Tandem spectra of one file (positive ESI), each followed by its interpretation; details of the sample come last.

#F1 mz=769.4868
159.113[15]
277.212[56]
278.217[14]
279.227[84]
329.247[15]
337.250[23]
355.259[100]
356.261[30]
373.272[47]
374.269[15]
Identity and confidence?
No confident formula. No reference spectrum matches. Observed at 305 s.

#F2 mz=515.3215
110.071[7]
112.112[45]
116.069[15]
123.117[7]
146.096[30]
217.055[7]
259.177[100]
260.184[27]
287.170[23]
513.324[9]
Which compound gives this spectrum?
C28H43N4O5+; most likely C28H42N4O5 as [M+H]+. No structure assigned. Likely class: Carboxylic acids and derivatives. Estimated probability 0.79. Observed at 306 s.
Fragment ions: 287.170: C12H23N4O4+; 260.184: C13H26NO4+; 217.055: C6H9N4O5+; 146.096: C10H12N+; 123.117: C9H15+; 112.112: C7H14N+; 110.071: C5H8N3+

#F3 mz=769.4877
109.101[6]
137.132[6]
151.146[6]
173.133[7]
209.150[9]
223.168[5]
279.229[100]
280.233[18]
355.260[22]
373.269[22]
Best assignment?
By mass alone: 173.133 C13H17+, 137.132 C10H17+, 109.101 C8H13+. No confident formula. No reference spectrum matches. Observed at 310 s.

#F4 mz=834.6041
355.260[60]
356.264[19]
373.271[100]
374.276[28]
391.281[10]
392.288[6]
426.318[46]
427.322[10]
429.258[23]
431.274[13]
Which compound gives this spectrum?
The ion is C48H84NO10+. Observed at 323 s.

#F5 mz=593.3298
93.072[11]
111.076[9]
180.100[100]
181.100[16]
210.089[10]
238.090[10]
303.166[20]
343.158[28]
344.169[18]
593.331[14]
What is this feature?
Tentative composition C33H45N4O6+. Estimated probability 0.59. Observed at 323 s.
Fragment ions: 593.331: C33H45N4O6+ (precursor); 344.169: C14H24N4O6+•; 343.158: C23H21NO2+•; 303.166: C12H23N4O5+; 181.100: C14H13+
Chance of each structure for C33H44N4O6 [M+H]+: 46% Urobilinogen, CCC1=C(C)C(Cc2[nH]c(Cc3[nH]c(CC4NC(=O)C(C)=C4CC)c(C)c3CCC(=O)O)c(CCC(=O)O)c2C)NC1=O; 54% other

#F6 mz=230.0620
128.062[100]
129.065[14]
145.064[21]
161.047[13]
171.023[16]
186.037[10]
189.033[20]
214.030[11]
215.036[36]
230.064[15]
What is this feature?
[M+H]+ of C13H11NOS; best candidate, uncertain: 2,4-dimethylbenzo[e][1,3]benzothiazol-5-ol, Cc1nc2c(s1)c(C)c(O)c1ccccc12. Estimated probability 0.51. Observed at 324 s.
Fragment ions: 230.064: C13H12NOS+ (precursor); 214.030: C12H8NOS+ (CH4 lost); 186.037: C11H8NS+ (C2H4O lost); 145.064: C10H9O+ (C3H3NS lost); 128.062: C10H8+•
Chance of each structure for C13H11NOS [M+H]+: 51% 2,4-dimethylbenzo[e][1,3]benzothiazol-5-ol, Cc1nc2c(s1)c(C)c(O)c1ccccc12; 49% other

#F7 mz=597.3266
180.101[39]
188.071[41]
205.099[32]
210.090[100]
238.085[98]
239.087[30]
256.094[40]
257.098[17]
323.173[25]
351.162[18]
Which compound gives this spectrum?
No confident formula. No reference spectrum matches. Observed at 327 s.

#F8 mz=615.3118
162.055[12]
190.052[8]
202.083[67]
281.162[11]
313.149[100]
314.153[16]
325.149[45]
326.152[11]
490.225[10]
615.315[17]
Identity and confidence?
[M+Na]+ of C33H44N4O6; best candidate, uncertain: Urobilinogen, CCC1=C(C)C(Cc2[nH]c(Cc3[nH]c(CC4NC(=O)C(C)=C4CC)c(C)c3CCC(=O)O)c(CCC(=O)O)c2C)NC1=O. Estimated probability 0.70. Observed at 333 s.
Fragment ions: 615.315: C33H44N4NaO6+ (precursor); 162.055: C9H8NO2+
Chance of each structure for C33H44N4O6 [M+Na]+: 70% Urobilinogen, CCC1=C(C)C(Cc2[nH]c(Cc3[nH]c(CC4NC(=O)C(C)=C4CC)c(C)c3CCC(=O)O)c(CCC(=O)O)c2C)NC1=O; 8% CCC1=C(C)C(Cc2[nH]c(Cc3[nH]c(CC4NC(=O)C(CC)=C4C)c(C)c3CCC(=O)O)c(CCC(=O)O)c2C)NC1=O; 22% other

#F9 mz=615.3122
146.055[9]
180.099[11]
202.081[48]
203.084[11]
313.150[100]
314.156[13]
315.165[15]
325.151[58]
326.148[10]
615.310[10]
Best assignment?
Likely Urobilinogen, CCC1=C(C)C(Cc2[nH]c(Cc3[nH]c(CC4NC(=O)C(C)=C4CC)c(C)c3CCC(=O)O)c(CCC(=O)O)c2C)NC1=O (C33H44N4O6, [M+Na]+). Likely class: Tetrapyrroles and derivatives. Estimated probability 0.70. Observed at 334 s.
Fragment ions: 615.310: C33H44N4NaO6+ (precursor); 314.156: C13H25NNaO6+; 202.081: C7H12N3O4+; 180.099: C8H15NNaO2+
Chance of each structure for C33H44N4O6 [M+Na]+: 70% Urobilinogen, CCC1=C(C)C(Cc2[nH]c(Cc3[nH]c(CC4NC(=O)C(C)=C4CC)c(C)c3CCC(=O)O)c(CCC(=O)O)c2C)NC1=O; 8% CCC1=C(C)C(Cc2[nH]c(Cc3[nH]c(CC4NC(=O)C(CC)=C4C)c(C)c3CCC(=O)O)c(CCC(=O)O)c2C)NC1=O; 22% other

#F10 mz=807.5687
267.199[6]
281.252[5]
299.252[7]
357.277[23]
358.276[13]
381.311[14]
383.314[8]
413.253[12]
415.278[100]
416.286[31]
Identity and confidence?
Tentative composition C48H80NaO8+. This scan alone may not settle the call. Observed at 336 s.

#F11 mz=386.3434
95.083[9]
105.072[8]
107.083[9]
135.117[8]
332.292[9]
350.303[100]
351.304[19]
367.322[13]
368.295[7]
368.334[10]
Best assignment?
Losses from the precursor: H2O to 368.334. By mass alone: 135.117 C10H15+. No confident formula. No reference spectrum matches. Observed at 339 s.

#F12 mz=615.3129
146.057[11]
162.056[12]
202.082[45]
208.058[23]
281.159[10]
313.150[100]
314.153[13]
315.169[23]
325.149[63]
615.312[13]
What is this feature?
[M+Na]+ of C33H44N4O6; best candidate, uncertain: Urobilinogen, CCC1=C(C)C(Cc2[nH]c(Cc3[nH]c(CC4NC(=O)C(C)=C4CC)c(C)c3CCC(=O)O)c(CCC(=O)O)c2C)NC1=O. Likely class: Tetrapyrroles and derivatives. This scan alone may not settle the call. Estimated probability 0.51. Observed at 340 s.
Fragment ions: 615.312: C33H44N4NaO6+ (precursor); 208.058: C8H11NNaO4+; 202.082: C7H12N3O4+; 162.056: C9H8NO2+; 146.057: C7H9NNaO+
Chance of each structure for C33H44N4O6 [M+Na]+: 51% Urobilinogen, CCC1=C(C)C(Cc2[nH]c(Cc3[nH]c(CC4NC(=O)C(C)=C4CC)c(C)c3CCC(=O)O)c(CCC(=O)O)c2C)NC1=O; 14% CCC1=C(C)C(Cc2[nH]c(Cc3[nH]c(CC4NC(=O)C(CC)=C4C)c(C)c3CCC(=O)O)c(CCC(=O)O)c2C)NC1=O; 35% other

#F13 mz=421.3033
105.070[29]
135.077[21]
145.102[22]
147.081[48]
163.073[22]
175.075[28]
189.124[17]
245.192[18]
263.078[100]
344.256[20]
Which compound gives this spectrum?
By mass alone: 145.102 C11H13+, 105.070 C8H9+. No confident formula. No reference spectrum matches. Observed at 341 s.

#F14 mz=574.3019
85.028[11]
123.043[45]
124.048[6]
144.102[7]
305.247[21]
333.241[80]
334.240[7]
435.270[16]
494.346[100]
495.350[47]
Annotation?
C28H48NO9S+; most likely C28H47NO9S as [M+H]+. No structure assigned. Estimated probability 0.90. Observed at 341 s.
Fragment ions: 494.346: C28H48NO6+ (SO3 lost); 334.240: C17H36NO3S+; 333.241: C21H33O3+; 305.247: C20H33O2+; 144.102: C7H14NO2+; 123.043: C7H7O2+; 85.028: C4H5O2+
Chance of each structure for C28H47NO9S [M+H]+: 21% C[N+](C)(C)CC(CC(=O)[O-])OC(=O)CCCCCCCCCCCCCCc1cc(O)cc(OS(=O)(=O)O)c1 (in silico); 79% other

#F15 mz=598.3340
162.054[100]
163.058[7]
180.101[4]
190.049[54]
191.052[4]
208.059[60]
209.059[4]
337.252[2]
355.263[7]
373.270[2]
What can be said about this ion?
Candidate ion formulas, none certain: C32H49NNaO8+, score 0.15. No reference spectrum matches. Observed at 348 s.

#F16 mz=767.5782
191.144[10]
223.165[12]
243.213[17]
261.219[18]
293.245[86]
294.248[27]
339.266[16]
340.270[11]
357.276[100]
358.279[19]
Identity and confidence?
Tentative composition C48H79O7+. This scan alone may not settle the call. Observed at 350 s.

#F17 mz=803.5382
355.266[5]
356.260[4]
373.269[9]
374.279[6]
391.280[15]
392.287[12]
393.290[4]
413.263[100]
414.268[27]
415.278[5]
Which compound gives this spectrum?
The ion is C48H76NaO8+. This scan alone may not settle the call. Observed at 353 s.

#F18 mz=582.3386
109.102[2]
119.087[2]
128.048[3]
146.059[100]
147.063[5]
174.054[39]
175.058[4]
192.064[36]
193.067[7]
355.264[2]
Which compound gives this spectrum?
Tentative composition C34H48NO7+. Likely class: Steroids and steroid derivatives. This scan alone may not settle the call. Estimated probability 0.89. Observed at 355 s.
Fragment ions: 174.054: C10H8NO2+; 146.059: C9H8NO+

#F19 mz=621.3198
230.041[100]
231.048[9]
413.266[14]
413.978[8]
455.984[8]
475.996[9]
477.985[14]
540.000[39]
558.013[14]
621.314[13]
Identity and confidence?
Tentative composition C31H50NaO11+. Estimated probability 0.57. Observed at 365 s.

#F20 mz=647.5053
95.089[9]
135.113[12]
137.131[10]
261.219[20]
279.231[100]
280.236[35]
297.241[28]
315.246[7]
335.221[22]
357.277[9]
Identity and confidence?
Tentative composition C36H71O9+. This scan alone may not settle the call. Estimated probability 0.79. Observed at 371 s.
Fragment ions: 335.221: C20H31O4+; 297.241: C18H33O3+; 279.231: C18H31O2+; 261.219: C18H29O+
Chance of each structure for C36H70O9 [M+H]+: 15% O=C(O)CCCCCCCC(O)C(O)CCCCCCCCOC(=O)CCCCCCCC(O)C(O)CCCCCCCCO; 85% other

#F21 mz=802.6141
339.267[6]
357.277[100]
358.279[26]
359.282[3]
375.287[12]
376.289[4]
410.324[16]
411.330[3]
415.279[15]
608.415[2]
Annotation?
Tentative composition C48H84NO8+. Another ion of the same compound would help confirm this. Estimated probability 0.54. Observed at 372 s.
Fragment ions: 410.324: C24H44NO4+; 375.287: C24H39O3+; 357.277: C24H37O2+; 339.267: C24H35O+

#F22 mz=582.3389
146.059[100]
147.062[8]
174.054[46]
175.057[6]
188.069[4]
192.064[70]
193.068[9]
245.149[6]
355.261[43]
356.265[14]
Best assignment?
C34H48NO7+; most likely C34H47NO7 as [M+H]+. No structure assigned. Likely class: Steroids and steroid derivatives. This scan alone may not settle the call. Estimated probability 0.88. Observed at 380 s.
Fragment ions: 355.261: C24H35O2+; 192.064: C10H10NO3+; 174.054: C10H8NO2+; 146.059: C9H8NO+
Chance of each structure for C34H47NO7 [M+H]+: 13% CC(CCC(=O)O)C1CCC2C3C(O)CC4CC(OC(=O)CC5C(=O)Nc6ccccc65)CCC4(C)C3CC(O)C12C (in silico); 87% other

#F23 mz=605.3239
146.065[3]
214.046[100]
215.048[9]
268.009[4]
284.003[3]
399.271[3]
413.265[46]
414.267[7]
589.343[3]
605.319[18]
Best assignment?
Tentative composition C34H47NNaO7+. What was isolated is the M+1 isotope of that ion. Estimated probability 0.68. Observed at 383 s.

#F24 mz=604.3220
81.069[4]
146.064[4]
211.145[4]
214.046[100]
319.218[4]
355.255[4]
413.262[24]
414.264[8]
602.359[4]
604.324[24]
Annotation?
C34H47NNaO7+; most likely C34H47NO7 as [M+Na]+. No structure assigned. Estimated probability 0.78. Observed at 384 s.
Fragment ions: 604.324: C34H47NNaO7+ (precursor); 214.046: C10H9NNaO3+
Chance of each structure for C34H47NO7 [M+Na]+: 20% CC(CCC(=O)O)C1CCC2C3C(O)CC4CC(OC(=O)CC5C(=O)Nc6ccccc65)CCC4(C)C3CC(O)C12C (in silico); 80% other

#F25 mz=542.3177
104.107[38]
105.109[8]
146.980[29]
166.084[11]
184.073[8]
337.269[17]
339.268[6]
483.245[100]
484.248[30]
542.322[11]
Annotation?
C26H50NNaO7P+; most likely C26H50NO7P as [M+Na]+. No structure assigned. Likely class: Glycerophospholipids. Estimated probability 0.96. Observed at 387 s.
Fragment ions: 542.322: C26H50NNaO7P+ (precursor); 483.245: C23H41NaO7P+ (C3H9N lost); 339.268: C24H35O+; 337.269: C19H38NaO3+; 166.084: C7H13NNaO2+; 104.107: C5H14NO+

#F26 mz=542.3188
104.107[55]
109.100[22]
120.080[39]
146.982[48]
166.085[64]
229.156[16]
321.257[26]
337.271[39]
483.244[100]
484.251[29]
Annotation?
Tentative composition C26H50NNaO7P+. Likely class: Glycerophospholipids. This scan alone may not settle the call. Estimated probability 0.89. Observed at 391 s.
Fragment ions: 321.257: C24H33+; 229.156: C14H22NaO+; 146.982: C2H5NaO4P+; 120.080: C8H10N+; 104.107: C5H14NO+

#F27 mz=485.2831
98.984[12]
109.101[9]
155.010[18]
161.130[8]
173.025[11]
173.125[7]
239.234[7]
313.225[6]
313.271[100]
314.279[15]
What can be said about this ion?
The ion is C22H46O9P+. This scan alone may not settle the call. Observed at 394 s.

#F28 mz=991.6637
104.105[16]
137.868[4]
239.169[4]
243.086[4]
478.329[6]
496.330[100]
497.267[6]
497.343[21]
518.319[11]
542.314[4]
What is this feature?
The ion is C48H101N2O14P2+. This scan alone may not settle the call. Estimated probability 0.93. Observed at 402 s.
Fragment ions: 243.086: C11H15O6+

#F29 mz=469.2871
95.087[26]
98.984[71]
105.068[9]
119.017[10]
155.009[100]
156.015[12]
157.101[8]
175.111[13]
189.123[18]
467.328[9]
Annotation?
By mass alone: 157.101 C12H13+. No confident formula. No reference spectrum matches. Observed at 407 s.

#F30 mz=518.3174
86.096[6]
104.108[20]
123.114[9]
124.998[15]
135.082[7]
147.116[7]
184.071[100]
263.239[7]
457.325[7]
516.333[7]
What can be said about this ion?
Tentative composition C24H50NNaO7P+. This scan alone may not settle the call. Estimated probability 0.83. Observed at 408 s.
Fragment ions: 147.116: C11H15+; 86.096: C5H12N+

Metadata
Sample origin: Mus musculus
Instrument: maXis
Preparation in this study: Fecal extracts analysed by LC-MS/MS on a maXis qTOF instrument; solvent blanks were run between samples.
Run details: time: before antibiotics; method: maXis qTOF, LC-MS/MS; material: feces; treatment: antibiotics (ampicillin, vancomycin, neomycin, metronidazole) and bile acid gavage
Data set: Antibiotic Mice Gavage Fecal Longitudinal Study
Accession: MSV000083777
